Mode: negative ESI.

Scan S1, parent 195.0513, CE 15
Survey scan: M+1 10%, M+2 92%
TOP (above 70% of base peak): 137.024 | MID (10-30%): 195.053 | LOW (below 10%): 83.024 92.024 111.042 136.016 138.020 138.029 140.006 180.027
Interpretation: Ion C7H7N4O3-, likely [M-H]- of C7H8N4O3; structure open. tR 1.5 min.

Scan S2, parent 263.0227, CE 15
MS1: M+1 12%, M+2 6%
TOP (above 70% of base peak): 121.029 150.032 | MID (10-30%): 151.035 165.057 | LOW (below 10%): 79.956 93.036 121.131 122.036 124.048 143.030 189.014 202.005 203.000 216.999
Interpretation: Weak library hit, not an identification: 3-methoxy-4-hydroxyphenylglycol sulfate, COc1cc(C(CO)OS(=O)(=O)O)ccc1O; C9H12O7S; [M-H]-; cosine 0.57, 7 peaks. tR 1.3 min.

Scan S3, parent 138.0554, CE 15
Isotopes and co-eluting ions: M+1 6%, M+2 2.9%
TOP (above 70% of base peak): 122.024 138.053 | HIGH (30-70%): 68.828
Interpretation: Ion C7H8NO2-, likely [M-H]- of C7H9NO2; structure open. This scan alone may not settle the call. tR 1.5 min.
Peak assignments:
- 122.024 C6H4NO2- (loss of CH4)

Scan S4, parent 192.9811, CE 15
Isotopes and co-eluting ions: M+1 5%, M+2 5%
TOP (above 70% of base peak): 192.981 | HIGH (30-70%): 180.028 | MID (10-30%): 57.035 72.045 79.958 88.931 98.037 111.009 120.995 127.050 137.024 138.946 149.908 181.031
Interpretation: Tentative composition C5H5O6S-. This scan alone may not settle the call. tR 1.3 min.

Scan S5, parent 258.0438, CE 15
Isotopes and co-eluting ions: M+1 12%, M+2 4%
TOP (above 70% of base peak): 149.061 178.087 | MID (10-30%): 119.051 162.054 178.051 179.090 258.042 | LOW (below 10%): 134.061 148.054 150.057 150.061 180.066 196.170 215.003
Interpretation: Tentative composition C10H12NO5S-. This scan alone may not settle the call. tR 1.4 min.
Peak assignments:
- 119.051 C8H7O- (loss of C2H5NO4S)
- 134.061 C8H8NO- (loss of C2H4O4S)
- 149.061 C9H9O2- (loss of CH3NO3S)
- 150.057 C8H8NO2- (loss of C2H4O3S)
- 178.051 C9H8NO3- (loss of CH4O2S)
- 178.087 C10H12NO2- (loss of SO3)
- 180.066 C9H10NO3- (loss of CH2O2S)
- 258.042 precursor

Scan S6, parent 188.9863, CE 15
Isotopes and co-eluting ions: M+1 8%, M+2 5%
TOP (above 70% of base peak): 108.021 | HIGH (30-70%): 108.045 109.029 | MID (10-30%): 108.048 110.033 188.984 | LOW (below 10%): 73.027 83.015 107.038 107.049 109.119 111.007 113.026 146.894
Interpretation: Ion C6H5O5S-, likely [M-H]- of C6H6O5S; structure open. This scan alone may not settle the call. tR 1.4 min.
Peak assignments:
- 83.015 C4H3O2- (loss of C2H2O3S)
- 109.029 C6H5O2- (loss of SO3)
Candidates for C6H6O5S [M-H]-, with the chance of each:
- Dobesilic acid, O=S(=O)(O)c1cc(O)ccc1O, p=0.35
- Quinol sulfate, O=S(=O)(O)Oc1ccc(O)cc1, p=0.09
- 2,3-dihydroxybenzenesulfonic acid, O=S(=O)(O)c1cccc(O)c1O, p=0.04
- none of these, p=0.52

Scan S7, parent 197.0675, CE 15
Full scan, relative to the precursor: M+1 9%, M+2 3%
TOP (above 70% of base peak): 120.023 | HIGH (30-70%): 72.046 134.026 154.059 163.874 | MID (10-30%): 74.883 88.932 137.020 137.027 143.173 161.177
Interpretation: Tentative composition C7H9N4O3-. May be an in-source fragment. Much of the strong signal is not assigned to this ion. tR 1.4 min.

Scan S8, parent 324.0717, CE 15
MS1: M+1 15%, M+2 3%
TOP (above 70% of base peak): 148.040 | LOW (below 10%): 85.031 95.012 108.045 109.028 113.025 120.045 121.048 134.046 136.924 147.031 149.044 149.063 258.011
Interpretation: Ion C14H14NO8-, likely [M-H]- of C14H15NO8; structure open. tR 1.4 min.
Peak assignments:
- 85.031 C4H5O2-
- 108.045 C6H6NO-
- 120.045 C7H6NO-
- 134.046 C4H8NO4- (loss of C10H6O4)
- 148.040 C8H6NO2- (loss of C6H8O6)

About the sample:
Mass spectrometer: Waters SYNAPT G2-S
